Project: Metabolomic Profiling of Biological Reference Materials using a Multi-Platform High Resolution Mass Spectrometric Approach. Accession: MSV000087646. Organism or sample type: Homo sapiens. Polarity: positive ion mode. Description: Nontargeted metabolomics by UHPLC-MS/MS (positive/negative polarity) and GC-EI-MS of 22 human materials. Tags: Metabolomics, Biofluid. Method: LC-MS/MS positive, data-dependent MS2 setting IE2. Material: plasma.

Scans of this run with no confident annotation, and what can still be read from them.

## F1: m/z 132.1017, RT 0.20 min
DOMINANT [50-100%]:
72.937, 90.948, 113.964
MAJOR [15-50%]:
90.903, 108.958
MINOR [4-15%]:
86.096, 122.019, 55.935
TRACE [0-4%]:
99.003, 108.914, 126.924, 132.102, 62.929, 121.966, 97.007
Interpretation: Composition C6H14NO2+; not identified further. Much of the strong signal is not assigned to this ion.

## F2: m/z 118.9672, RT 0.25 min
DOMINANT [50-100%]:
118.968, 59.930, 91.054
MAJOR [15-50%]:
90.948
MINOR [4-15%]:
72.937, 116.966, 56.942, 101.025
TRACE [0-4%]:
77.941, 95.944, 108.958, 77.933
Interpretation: Likely inorganic or metal-containing ion. Estimated probability 0.80.

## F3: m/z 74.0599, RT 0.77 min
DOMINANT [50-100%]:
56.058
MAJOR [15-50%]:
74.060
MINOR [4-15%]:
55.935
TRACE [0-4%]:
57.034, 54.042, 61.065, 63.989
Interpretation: Composition C3H8NO+; not identified further. Possibly formed in the source.

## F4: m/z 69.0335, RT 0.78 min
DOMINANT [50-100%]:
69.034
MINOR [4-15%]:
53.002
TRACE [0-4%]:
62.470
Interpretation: Composition C4H5O+; not identified further. This ion alone may not settle the call. Estimated probability 0.92.
Peaks: 69.034: precursor; 53.002: C3HO+ loss of CH4

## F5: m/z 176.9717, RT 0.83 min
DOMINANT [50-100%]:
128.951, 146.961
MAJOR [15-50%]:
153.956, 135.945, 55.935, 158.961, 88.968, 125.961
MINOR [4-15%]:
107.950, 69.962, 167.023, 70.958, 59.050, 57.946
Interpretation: Likely inorganic or metal-containing ion. Estimated probability 0.80.

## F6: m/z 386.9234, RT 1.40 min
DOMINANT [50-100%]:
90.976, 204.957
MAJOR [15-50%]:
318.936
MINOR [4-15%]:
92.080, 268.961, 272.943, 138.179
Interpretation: Likely inorganic or metal-containing ion. Estimated probability 0.80.

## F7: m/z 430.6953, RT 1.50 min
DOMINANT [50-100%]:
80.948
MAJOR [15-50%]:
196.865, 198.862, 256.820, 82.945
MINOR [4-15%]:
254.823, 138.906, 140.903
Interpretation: Likely inorganic or metal-containing ion. Estimated probability 0.80.

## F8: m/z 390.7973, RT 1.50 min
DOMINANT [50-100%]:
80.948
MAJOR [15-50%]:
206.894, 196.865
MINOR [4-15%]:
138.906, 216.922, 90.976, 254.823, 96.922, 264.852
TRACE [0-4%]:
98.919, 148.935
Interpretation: Likely inorganic or metal-containing ion. Estimated probability 0.80.

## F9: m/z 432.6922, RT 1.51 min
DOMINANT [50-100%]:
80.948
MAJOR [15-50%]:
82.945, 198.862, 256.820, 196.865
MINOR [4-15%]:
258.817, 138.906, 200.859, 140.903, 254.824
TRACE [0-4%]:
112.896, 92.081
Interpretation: Likely inorganic or metal-containing ion. Estimated probability 0.80.

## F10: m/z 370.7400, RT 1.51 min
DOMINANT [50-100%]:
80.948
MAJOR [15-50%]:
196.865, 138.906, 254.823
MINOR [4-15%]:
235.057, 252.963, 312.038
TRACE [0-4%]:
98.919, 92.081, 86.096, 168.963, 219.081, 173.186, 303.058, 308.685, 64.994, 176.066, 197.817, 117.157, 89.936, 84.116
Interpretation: Likely inorganic or metal-containing ion. Estimated probability 0.80.

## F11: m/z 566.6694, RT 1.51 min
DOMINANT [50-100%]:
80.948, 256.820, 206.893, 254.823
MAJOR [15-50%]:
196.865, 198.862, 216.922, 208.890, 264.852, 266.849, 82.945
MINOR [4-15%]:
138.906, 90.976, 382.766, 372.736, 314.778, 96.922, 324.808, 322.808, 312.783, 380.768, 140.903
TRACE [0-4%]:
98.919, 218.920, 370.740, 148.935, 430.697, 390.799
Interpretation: Likely inorganic or metal-containing ion. Estimated probability 0.80.

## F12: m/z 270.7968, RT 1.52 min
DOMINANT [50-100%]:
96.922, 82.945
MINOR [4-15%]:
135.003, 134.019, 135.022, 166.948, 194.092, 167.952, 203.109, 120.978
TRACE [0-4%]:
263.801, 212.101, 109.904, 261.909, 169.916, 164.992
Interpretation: Likely inorganic or metal-containing ion. Estimated probability 0.65.

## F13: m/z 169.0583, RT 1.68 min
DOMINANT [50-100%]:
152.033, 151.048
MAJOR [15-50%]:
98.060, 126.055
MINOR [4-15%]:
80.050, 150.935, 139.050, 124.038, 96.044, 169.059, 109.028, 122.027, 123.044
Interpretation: Tentatively Glutamine, NC(=O)CCC(N)C(=O)O (C5H10N2O3, [M+Na]+).

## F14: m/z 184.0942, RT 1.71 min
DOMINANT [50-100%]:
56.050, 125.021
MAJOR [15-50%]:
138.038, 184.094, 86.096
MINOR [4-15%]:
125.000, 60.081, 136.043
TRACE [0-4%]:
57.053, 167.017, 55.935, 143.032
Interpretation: Best ion formula, uncertain: C7H15NNaO3+. This ion alone may not settle the call. Estimated probability 0.86.
Peaks: 184.094: precursor; 125.021: C4H6NaO3+ loss of C3H9N; 86.096: C5H12N+ loss of C2H3NaO3; 60.081: C3H10N+; 56.050: C3H6N+

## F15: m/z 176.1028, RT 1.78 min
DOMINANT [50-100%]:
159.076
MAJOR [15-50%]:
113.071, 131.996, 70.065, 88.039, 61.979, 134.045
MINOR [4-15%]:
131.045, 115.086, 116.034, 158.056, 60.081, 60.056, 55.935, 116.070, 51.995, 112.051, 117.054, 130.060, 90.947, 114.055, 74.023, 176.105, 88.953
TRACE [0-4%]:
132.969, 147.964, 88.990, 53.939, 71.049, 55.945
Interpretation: Likely Citrulline, NC(=O)NCCCC(N)C(=O)O (C6H13N3O3, [M+H]+). Class: Carboxylic acids and derivatives. A better scan would help confirm this. Estimated probability 0.86.
Chance of each structure for C6H13N3O3 [M+H]+: Citrulline, NC(=O)NCCCC(N)C(=O)O, p=86%; something else, p=14%
Peaks: 176.105: precursor; 159.076: C6H11N2O3+ loss of NH3; 131.045: C4H7N2O3+ loss of C2H7N; 130.060: C4H8N3O2+ loss of C2H6O; 117.054: C5H9O3+ loss of CH5N3; 116.070: C5H10NO2+ from *CCCC(N)C(=O)O; 116.034: C4H6NO3+ loss of C2H8N2; 115.086: C5H11N2O+ loss of CH3NO2; 114.055: C5H8NO2+ loss of CH6N2O; 113.071: C5H9N2O+ loss of CH5NO2; 112.051: C4H6N3O+ loss of C2H8O2; 88.039: C3H6NO2+ loss of C3H8N2O; 74.023: C2H4NO2+; 70.065: C4H8N+; 60.081: C3H10N+

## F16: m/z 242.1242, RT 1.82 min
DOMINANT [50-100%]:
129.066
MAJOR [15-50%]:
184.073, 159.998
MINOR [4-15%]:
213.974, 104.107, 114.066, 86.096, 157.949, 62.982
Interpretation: Small ions: 129.066 C5H9N2O2+, 114.066 C4H8N3O+, 104.107 C5H14NO+, 86.096 C5H12N+.
